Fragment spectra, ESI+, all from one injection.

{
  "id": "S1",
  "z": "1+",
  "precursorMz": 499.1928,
  "peak_list": [[319.1290,999,"C16H19N2O5+"],[301.1184,368,"C16H17N2O4+"],[283.1079,171],[152.0708,110,"C8H10NO2+"],[166.0500,73,"C8H8NO3+"],[126.0916,65,"C7H12NO+"],[271.1073,65,"C15H15N2O3+"],[289.1184,59,"C15H17N2O4+"],[182.0450,52,"C8H8NO4+"],[194.0447,48,"C9H8NO4+"]]
}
Ion C22H31N2O11+, likely [M+H]+ of C22H30N2O11; structure open. Retention 233 s.

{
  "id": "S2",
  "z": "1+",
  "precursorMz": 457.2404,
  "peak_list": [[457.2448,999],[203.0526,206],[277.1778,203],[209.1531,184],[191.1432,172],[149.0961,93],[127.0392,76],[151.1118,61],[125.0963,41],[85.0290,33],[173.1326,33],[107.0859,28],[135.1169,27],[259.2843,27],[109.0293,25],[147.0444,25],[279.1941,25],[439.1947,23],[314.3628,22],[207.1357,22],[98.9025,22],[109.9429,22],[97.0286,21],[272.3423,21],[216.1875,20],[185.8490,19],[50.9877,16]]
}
Formula candidates: C21H38NaO9+ (score 0.19, explains 87%). Precursor loses C6H12O6 to 277.1778. Small ions: 173.1326 C13H17+, 135.1169 C10H15+, 109.0293 C6H5O2+, 107.0859 C8H11+, 85.0290 C4H5O2+. Retention 264 s.

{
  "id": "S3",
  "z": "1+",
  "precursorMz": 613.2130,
  "peak_list": [[433.1497,999,"C22H25O9+"],[385.1289,588,"C21H21O7+"],[373.1288,487,"C20H21O7+"],[181.0497,445,"C9H9O4+"],[353.1021,377],[415.1387,285,"C22H23O8+"],[167.0702,241,"C9H11O3+"],[223.0600,206,"C11H11O5+"],[397.1270,145],[233.0812,120,"C13H13O4+"],[249.0741,114],[261.0759,109,"C14H13O5+"],[347.1135,103,"C18H19O7+"],[209.0812,101,"C11H13O4+"],[403.1387,98,"C21H23O8+"],[282.1583,89],[209.0442,75,"C10H9O5+"],[279.0871,70,"C14H15O6+"],[193.0861,69,"C11H13O3+"],[337.1081,68,"C20H17O5+"],[155.0706,64,"C8H11O3+"],[85.0289,57,"C4H5O2+"],[221.0811,56,"C12H13O4+"],[358.1048,54],[235.0957,53],[365.1027,52],[332.0898,51],[177.0544,51,"C10H9O3+"]]
}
Ion C28H37O15+, likely [M+H]+ of C28H36O15; structure open. Class: Lignan glycosides. Retention 266 s.

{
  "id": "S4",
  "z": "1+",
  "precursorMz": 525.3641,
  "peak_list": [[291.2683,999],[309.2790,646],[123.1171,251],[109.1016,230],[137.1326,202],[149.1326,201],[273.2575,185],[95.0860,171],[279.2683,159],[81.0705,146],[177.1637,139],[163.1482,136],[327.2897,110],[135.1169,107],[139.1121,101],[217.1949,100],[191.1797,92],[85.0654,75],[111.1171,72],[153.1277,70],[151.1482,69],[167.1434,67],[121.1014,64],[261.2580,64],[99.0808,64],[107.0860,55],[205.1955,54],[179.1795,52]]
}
Formula candidates: C27H49N4O6+ (score 0.16, explains 100%). Small ions: 163.1482 C12H19+, 151.1482 C11H19+, 149.1326 C11H17+, 139.1121 C9H15O+, 137.1326 C10H17+, 135.1169 C10H15+, 123.1171 C9H15+, 121.1014 C9H13+, 111.1171 C8H15+, 109.1016 C8H13+, 107.0860 C8H11+, 99.0808 C6H11O+, 95.0860 C7H11+, 85.0654 C5H9O+, 81.0705 C6H9+. Retention 270 s.

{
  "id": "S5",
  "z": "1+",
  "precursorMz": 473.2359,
  "peak_list": [[473.2379,999,"C21H38NaO10+ precursor"],[293.1722,180,"C15H26NaO4+"],[203.0530,128,"C6H12NaO6+"],[334.9266,65],[182.9359,17],[260.0732,17],[174.2200,17],[116.9099,17],[293.1977,16,"C14H29O6+"],[82.9214,16],[58.9455,13]]
}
Tentative composition C21H38NaO10+. Class: Prenol lipids. Retention 226 s.
Chance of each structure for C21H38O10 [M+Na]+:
Atractyloside B, CC(C)(OC1OC(CO)C(O)C(O)C1O)C1CCC(O)(CO)C2CC(O)C(C)(O)C2C1 0.20
Dictamnoside D, CC(C)(O)C1CCC2(CO)C(O)CCC(C)(O)C2C1OC1OC(CO)C(O)C(O)C1O 0.10
none of these 0.70

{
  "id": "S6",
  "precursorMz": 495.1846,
  "peak_list": [[421.1108,999,"C18H22NaO10+ (C4H10O lost)"],[289.0531,934,"C9H14NaO9+"],[477.1375,205],[451.1960,120,"C21H32NaO9+ (CO2 lost)"],[229.1205,110,"C13H18NaO2+"],[287.0373,105,"C9H12NaO9+"],[245.0628,67,"C8H14NaO7+"],[231.1357,57,"C13H20NaO2+"],[247.1311,31],[271.0412,24]]
}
Ion C22H32NaO11+, likely [M+Na]+ of C22H32O11; structure open. Retention 257 s.

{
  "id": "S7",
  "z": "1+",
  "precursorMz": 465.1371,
  "peak_list": [[465.1368,999,"C20H26NaO11+ precursor"],[303.0500,164],[391.1003,125,"C17H20NaO9+ (C3H6O2 lost)"],[447.1263,113,"C20H24NaO10+ (H2O lost)"],[405.1151,12,"C18H22NaO9+ (C2H4O2 lost)"],[331.0789,8,"C15H16NaO7+"]]
}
Tentative composition C20H26NaO11+. Retention 253 s.
Chance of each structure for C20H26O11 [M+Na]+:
Yadanziolide B, CC1=CC(=O)C(O)C2(C)C1C(O)C1OC(=O)C(O)C3(O)C4(CO)OCC13C2C(O)C4O 0.10
none of these 0.90

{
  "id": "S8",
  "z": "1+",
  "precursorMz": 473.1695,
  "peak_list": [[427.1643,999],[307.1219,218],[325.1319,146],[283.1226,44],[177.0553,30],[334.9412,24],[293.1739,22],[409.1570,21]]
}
Formula candidates: C19H29N4O8S+ (score 0.13, explains 83%). Precursor loses CH2O2 to 427.1643. Retention 234 s.

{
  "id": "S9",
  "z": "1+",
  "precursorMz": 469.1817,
  "peak_list": [[307.1289,999,"C15H19N2O5+"],[290.1024,539,"C15H16NO5+"],[325.1396,418,"C15H21N2O6+"],[191.0816,313,"C10H11N2O2+"],[289.1176,147,"C15H17N2O4+"],[433.1596,128,"C21H25N2O8+ (2 H2O lost)"],[415.1503,123,"C21H23N2O7+ (3 H2O lost)"],[331.1283,112,"C17H19N2O5+"],[451.1711,109,"C21H27N2O9+ (H2O lost)"],[469.1796,97,"C21H29N2O10+ precursor"],[81.0342,86,"C5H5O+"],[349.1388,80,"C17H21N2O6+"],[397.1410,78,"C21H21N2O6+ (H8O4 lost)"],[260.0921,59,"C14H14NO4+"],[262.1076,54,"C14H16NO4+"],[109.0288,43,"C6H5O2+"],[389.1710,40],[85.0290,34],[371.1615,32],[99.0446,32],[83.0498,28],[127.0394,26],[259.1078,24]]
}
Tentative composition C21H29N2O10+. This scan alone may not settle the call. Retention 265 s.

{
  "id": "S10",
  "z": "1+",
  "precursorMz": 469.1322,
  "peak_list": [[469.1312,999,"C19H26NaO12+ precursor"],[395.0948,249,"C16H20NaO10+ (C3H6O2 lost)"],[451.1208,68,"C19H24NaO11+ (H2O lost)"],[307.1273,43],[183.0649,36,"C9H11O4+"],[290.1016,31,"C12H18O8+•"],[454.3660,18],[270.0293,17],[358.3819,15],[84.8806,13],[101.9147,13]]
}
Tentative composition C19H26NaO12+. Retention 230 s.

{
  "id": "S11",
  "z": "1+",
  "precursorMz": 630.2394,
  "peak_list": [[209.0809,999,"C11H13O4+"],[177.0548,907,"C10H9O3+"],[225.0760,177,"C11H13O5+"],[297.0959,94],[193.0501,93,"C10H9O4+"],[197.0802,78],[279.0861,78,"C14H15O6+"],[221.0813,55,"C12H13O4+"],[357.1329,51,"C20H21O6+"],[207.0649,47,"C11H11O4+"],[233.0812,44,"C13H13O4+"],[189.0544,43,"C11H9O3+"],[415.1389,41],[85.0289,37],[251.0914,35],[167.0701,34],[145.0495,32],[237.0750,32],[180.0868,31],[219.0654,31],[334.9249,31],[155.0709,30],[385.1289,29],[165.0540,28],[337.1080,27],[229.0498,27],[433.1493,25],[149.0600,24]]
}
Ion C28H40NO15+, likely [M+NH4]+ of C28H36O15; structure open. Retention 246 s.

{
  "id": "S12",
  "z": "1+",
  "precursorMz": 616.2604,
  "peak_list": [[383.1487,999],[167.0703,679,"C9H11O3+"],[401.1600,570],[330.1095,333,"C18H18O6+•"],[217.0858,281,"C13H13O3+"],[205.0864,267,"C12H13O3+"],[247.0962,196,"C14H15O4+"],[231.1016,171,"C14H15O3+"],[385.1648,166],[209.0807,162,"C11H13O4+"],[193.0858,149,"C11H13O3+"],[351.1229,128],[249.1128,125,"C14H17O4+"],[181.0860,112,"C10H13O3+"],[219.1018,91,"C13H15O3+"],[331.1181,86,"C18H19O6+"],[323.1284,80,"C20H19O4+"],[187.0747,80],[235.0964,79,"C13H15O4+"],[339.1234,74],[371.1498,73],[265.1073,72,"C14H17O5+"],[229.0858,72,"C14H13O3+"],[205.1040,43],[307.0960,42,"C19H15O4+"],[177.0550,40],[369.1356,39],[343.1210,38]]
}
Ion C28H42NO14+, likely [M+NH4]+ of C28H38O14; structure open. Class: Lignan glycosides. Retention 241 s.

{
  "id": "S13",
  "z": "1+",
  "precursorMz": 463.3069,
  "peak_list": [[463.3067,999,"C28H39N4O2+ precursor"],[344.2332,423,"C20H30N3O2+"],[98.0969,139,"C6H12N+"],[330.2178,117,"C19H28N3O2+"],[100.0761,74,"C5H10NO+"],[359.2443,63,"C20H31N4O2+"],[287.0552,56],[84.0814,47,"C5H10N+"],[245.1642,45,"C15H21N2O+"],[131.0493,40,"C9H7O+"],[299.1756,39,"C18H23N2O2+"],[301.1903,33,"C18H25N2O2+"],[129.1388,27,"C7H17N2+"],[259.1797,25],[188.1069,23,"C12H14NO+"],[420.2654,22,"C26H34N3O2+ (C2H5N lost)"],[196.1803,22,"C11H22N3+"],[202.1225,21,"C13H16NO+"],[271.1794,20],[112.1123,19,"C7H14N+"],[120.0808,15],[169.1333,15],[214.1913,14],[445.2954,14],[146.0963,11],[155.1177,10],[91.0549,10],[171.1487,10]]
}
Tentatively O=C1CC(c2ccccc2)NCCCNCCCCN(C(=O)C=Cc2ccccc2)CCCN1 or a related isomer (C28H38N4O2, [M+H]+). Retention 245 s.
Chance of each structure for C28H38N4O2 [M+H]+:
O=C1CC(c2ccccc2)NCCCNCCCCN(C(=O)C=Cc2ccccc2)CCCN1 0.35
none of these 0.65

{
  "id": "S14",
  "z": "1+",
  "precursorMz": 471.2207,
  "peak_list": [[471.2235,999,"C21H36NaO10+ precursor"],[309.1677,473,"C15H26NaO5+"],[177.0549,141,"C10H9O3+"],[423.2021,99,"C20H32NaO8+ (CH4O2 lost)"],[147.0450,90,"C9H7O2+"],[401.1810,53],[334.8616,45],[334.8260,44],[291.1579,37,"C15H24NaO4+"],[82.9271,26],[203.0541,25,"C6H12NaO6+"],[230.1352,24],[206.0202,21],[58.0384,18]]
}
Tentative composition C21H36NaO10+. Retention 252 s.

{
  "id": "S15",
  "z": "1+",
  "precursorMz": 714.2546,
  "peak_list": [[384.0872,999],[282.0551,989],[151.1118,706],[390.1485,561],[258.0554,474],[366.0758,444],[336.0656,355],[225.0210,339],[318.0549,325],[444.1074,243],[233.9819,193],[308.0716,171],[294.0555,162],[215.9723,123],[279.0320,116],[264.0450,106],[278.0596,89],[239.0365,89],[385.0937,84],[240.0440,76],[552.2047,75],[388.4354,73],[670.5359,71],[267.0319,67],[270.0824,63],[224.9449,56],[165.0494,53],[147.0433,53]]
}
Formula candidates: C39H40NO12+ (score 0.42, explains 93%); C31H44N3O14S+ (score 0.11, explains 100%). Precursor loses C12H20O10 to 390.1485. Retention 265 s.

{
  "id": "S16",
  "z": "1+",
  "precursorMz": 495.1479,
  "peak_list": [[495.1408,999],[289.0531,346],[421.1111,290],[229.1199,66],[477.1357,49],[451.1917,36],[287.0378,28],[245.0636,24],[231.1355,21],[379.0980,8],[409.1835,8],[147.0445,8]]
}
Formula candidates: C21H28NaO12+ (score 0.80, explains 85%); C18H27N2O14+ (score 0.16, explains 83%). If right, neutral C21H28O12, [M+Na]+. If C21H28NaO12+: fragments: 477.1357 C21H26NaO11+, 421.1111 C18H22NaO10+, 289.0531 C9H14NaO9+, 287.0378 C9H12NaO9+, 245.0636 C8H14NaO7+, 231.1355 C13H20NaO2+, 229.1199 C13H18NaO2+. Retention 256 s.

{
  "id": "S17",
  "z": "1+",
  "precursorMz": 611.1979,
  "peak_list": [[611.1968,999,"C28H35O15+ precursor"],[267.0866,593,"C13H15O6+"],[181.0498,565,"C9H9O4+"],[449.1447,482,"C22H25O10+"],[319.1180,302,"C17H19O6+"],[207.0646,265,"C11H11O4+"],[155.0706,241,"C8H11O3+"],[249.0758,184,"C13H13O5+"],[287.0549,160,"C15H11O6+"],[167.0704,144,"C9H11O3+"],[177.0555,114,"C10H9O3+"],[183.0656,87,"C9H11O4+"],[219.0653,86,"C12H11O4+"],[237.0767,86,"C12H13O5+"],[221.0814,72,"C12H13O4+"],[85.0291,68,"C4H5O2+"],[604.1537,64],[325.1065,63,"C19H17O5+"],[490.8912,61],[194.0187,58],[405.0949,54],[226.1346,53],[581.0132,51],[57.0821,39]]
}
Tentative composition C28H35O15+. Retention 231 s.

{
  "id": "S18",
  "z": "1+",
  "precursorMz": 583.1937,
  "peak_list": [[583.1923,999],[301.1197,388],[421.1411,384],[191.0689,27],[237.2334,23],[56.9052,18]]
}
Tentative composition C27H33O14+. The selected precursor is its M+2 isotope peak. Retention 252 s.

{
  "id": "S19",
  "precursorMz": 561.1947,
  "peak_list": [[203.0526,999,"C6H12NaO6+"],[561.1954,804,"C26H34NaO12+ precursor"],[381.1308,128,"C20H22NaO6+"],[334.8907,30],[334.9232,30],[381.2608,29],[369.7085,20]]
}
Likely Tanegoside (Not validated), COc1cc(C2OCC(C(OC3OC(CO)C(O)C(O)C3O)c3ccc(O)c(OC)c3)C2CO)ccc1O or a close isomer (C26H34O12, [M+Na]+). Retention 248 s.
Chance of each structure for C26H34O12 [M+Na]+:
Tanegoside (Not validated), COc1cc(C2OCC(C(OC3OC(CO)C(O)C(O)C3O)c3ccc(O)c(OC)c3)C2CO)ccc1O 0.76
none of these 0.24

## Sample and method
Species: Pycnanthemum virginianum
Mass spectrometer: Orbitrap Fusion
Setting: botanical garden, adult live plants
Material: leaf
Data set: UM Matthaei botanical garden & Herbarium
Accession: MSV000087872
